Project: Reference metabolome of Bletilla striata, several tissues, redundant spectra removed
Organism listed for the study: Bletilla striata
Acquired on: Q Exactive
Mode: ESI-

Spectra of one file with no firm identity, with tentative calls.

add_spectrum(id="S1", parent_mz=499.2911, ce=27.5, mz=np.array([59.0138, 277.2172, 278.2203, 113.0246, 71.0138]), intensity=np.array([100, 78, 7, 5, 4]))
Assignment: Tentative composition C26H43O9-.
Fragment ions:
  59.0138: C2H3O2-
  71.0138: C3H3O2-
  113.0246: C5H5O3-

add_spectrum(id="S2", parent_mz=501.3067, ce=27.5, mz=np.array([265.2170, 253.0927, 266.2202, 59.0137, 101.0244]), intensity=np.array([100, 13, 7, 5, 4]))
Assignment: Tentative composition C26H45O9-.

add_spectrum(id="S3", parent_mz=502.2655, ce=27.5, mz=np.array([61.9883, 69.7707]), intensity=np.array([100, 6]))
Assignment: Tentative composition C24H40NO10-.

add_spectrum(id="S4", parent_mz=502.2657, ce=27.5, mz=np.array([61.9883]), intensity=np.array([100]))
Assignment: Tentative composition C24H40NO10-.

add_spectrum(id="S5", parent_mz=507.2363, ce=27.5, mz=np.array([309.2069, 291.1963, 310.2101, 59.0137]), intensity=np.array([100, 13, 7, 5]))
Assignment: C24H40ClO9-; most likely C24H40O9 as [M+Cl]-. No structure assigned.

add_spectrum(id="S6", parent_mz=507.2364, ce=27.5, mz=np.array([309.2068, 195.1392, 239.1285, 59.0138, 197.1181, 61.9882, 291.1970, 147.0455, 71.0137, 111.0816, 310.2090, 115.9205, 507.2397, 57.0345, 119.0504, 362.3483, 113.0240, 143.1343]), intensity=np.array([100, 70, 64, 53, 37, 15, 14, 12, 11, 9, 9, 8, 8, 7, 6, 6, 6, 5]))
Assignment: By mass alone: 111.0816 C7H11O-, 71.0137 C3H3O2-, 59.0138 C2H3O2-, 57.0345 C3H5O-.

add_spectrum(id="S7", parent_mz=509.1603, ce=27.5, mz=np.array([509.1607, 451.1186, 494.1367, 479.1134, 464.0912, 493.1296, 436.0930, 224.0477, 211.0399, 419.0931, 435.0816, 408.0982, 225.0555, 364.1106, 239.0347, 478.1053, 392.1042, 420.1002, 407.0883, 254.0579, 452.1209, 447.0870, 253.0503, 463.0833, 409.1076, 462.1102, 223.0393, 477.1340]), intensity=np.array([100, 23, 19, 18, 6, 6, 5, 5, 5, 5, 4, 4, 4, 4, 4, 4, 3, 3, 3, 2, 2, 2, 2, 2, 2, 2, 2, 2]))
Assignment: C31H25O7-; most likely C31H26O7 as [M-H]-. No structure assigned.

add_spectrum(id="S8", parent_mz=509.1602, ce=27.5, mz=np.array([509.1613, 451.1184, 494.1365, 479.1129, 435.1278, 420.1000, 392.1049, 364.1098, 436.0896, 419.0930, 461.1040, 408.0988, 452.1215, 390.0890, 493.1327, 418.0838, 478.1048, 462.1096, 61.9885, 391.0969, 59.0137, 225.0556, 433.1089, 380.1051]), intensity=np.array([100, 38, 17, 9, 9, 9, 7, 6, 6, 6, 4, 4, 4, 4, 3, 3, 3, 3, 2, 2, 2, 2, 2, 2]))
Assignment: C31H25O7-; most likely C31H26O7 as [M-H]-. No structure assigned.

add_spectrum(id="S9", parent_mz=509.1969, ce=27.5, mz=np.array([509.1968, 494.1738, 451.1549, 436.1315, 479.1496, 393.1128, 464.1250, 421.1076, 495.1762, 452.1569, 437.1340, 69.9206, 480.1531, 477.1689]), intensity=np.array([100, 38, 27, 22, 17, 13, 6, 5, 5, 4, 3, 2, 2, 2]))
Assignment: C32H29O6-; most likely C32H30O6 as [M-H]-. No structure assigned.

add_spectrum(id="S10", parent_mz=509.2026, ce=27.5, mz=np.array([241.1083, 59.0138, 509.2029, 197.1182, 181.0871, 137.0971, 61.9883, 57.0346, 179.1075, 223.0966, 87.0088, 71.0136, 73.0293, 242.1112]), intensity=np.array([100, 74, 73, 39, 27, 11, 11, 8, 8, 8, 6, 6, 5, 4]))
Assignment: Tentative composition C25H33O11-.
Fragment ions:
  57.0346: C3H5O-
  59.0138: C2H3O2-
  71.0136: C3H3O2-
  73.0293: C3H5O2-
  87.0088: C3H3O3-
  137.0971: C9H13O-
  179.1075: C11H15O2-
  181.0871: C10H13O3-
  197.1182: C11H17O3-
  241.1083: C12H17O5-
  509.2029: precursor

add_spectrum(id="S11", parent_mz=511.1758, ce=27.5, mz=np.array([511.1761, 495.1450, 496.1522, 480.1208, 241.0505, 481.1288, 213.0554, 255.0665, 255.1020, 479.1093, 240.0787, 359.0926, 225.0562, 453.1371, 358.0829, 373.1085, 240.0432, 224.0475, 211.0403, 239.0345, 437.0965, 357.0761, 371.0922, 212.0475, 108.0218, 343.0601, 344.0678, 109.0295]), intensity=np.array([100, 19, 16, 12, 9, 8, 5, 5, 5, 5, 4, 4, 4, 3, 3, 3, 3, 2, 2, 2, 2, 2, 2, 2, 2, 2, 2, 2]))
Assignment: C31H27O7-; most likely C31H28O7 as [M-H]-. No structure assigned.

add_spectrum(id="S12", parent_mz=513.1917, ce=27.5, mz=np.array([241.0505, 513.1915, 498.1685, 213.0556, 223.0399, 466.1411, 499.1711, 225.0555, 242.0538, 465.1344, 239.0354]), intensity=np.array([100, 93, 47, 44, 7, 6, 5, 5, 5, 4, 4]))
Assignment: C31H29O7-; most likely C31H30O7 as [M-H]-. No structure assigned.
Fragment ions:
  213.0556: C13H9O3-
  225.0555: C14H9O3-
  241.0505: C14H9O4-
  465.1344: C29H21O6- (C2H8O lost)
  498.1685: C30H26O7-•
  513.1915: precursor

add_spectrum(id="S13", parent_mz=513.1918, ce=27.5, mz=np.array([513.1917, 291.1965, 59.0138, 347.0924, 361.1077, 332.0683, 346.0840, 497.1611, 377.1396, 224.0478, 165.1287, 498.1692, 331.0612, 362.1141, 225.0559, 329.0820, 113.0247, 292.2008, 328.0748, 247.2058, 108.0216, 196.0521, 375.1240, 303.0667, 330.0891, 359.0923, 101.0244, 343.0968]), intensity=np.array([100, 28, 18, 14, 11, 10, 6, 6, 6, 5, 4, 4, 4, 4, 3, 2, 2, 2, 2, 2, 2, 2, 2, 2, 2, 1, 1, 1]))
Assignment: By mass alone: 165.1287 C11H17O-, 113.0247 C5H5O3-, 59.0138 C2H3O2-.

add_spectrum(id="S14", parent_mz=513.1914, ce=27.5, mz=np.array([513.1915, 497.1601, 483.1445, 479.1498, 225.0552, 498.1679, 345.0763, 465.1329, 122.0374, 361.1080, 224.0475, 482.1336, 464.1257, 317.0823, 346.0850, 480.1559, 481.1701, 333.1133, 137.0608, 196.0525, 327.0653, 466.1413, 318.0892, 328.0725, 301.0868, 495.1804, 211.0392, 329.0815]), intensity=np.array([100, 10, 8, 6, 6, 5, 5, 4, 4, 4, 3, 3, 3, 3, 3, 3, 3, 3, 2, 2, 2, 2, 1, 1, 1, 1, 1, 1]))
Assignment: Tentative composition C31H29O7-.

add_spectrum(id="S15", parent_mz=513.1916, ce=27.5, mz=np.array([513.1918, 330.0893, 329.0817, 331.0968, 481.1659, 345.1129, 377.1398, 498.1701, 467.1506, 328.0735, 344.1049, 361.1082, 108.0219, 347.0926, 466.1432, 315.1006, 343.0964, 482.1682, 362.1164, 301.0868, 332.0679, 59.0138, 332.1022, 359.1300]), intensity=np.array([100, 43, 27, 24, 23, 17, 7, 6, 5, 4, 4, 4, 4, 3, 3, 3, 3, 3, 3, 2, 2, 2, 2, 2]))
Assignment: Tentative composition C31H29O7-.
